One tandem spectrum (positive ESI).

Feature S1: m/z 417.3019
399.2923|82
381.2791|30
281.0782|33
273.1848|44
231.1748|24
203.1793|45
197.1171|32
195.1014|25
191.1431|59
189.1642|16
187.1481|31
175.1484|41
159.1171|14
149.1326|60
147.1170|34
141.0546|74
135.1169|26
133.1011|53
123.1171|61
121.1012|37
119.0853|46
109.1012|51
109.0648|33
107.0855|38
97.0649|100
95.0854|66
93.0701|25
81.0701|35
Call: Best ion formula, uncertain: C26H41O4+. (p = 0.52). tR 308 s.
Annotated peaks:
- 81.0701 = C6H9+
- 93.0701 = C7H9+
- 95.0854 = C7H11+
- 97.0649 = C6H9O+
- 107.0855 = C8H11+
- 109.0648 = C7H9O+
- 109.1012 = C8H13+
- 119.0853 = C9H11+
- 121.1012 = C9H13+
- 123.1171 = C9H15+
- 133.1011 = C10H13+
- 135.1169 = C10H15+
- 141.0546 = C7H9O3+
- 147.1170 = C11H15+
- 149.1326 = C11H17+
- 159.1171 = C12H15+
- 175.1484 = C13H19+
- 187.1481 = C14H19+
- 189.1642 = C14H21+
- 191.1431 = C13H19O+
- 195.1014 = C11H15O3+
- 197.1171 = C11H17O3+
- 203.1793 = C15H23+
- 231.1748 = C16H23O+
- 273.1848 = C18H25O2+
- 381.2791 = C26H37O2+ (loss of 2 H2O)

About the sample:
Sample origin: Cucumis melo
Mass spectrometer: Q Exactive
Treatment: Bacillus FZB42
Material: root
Dataset: bacterized plants
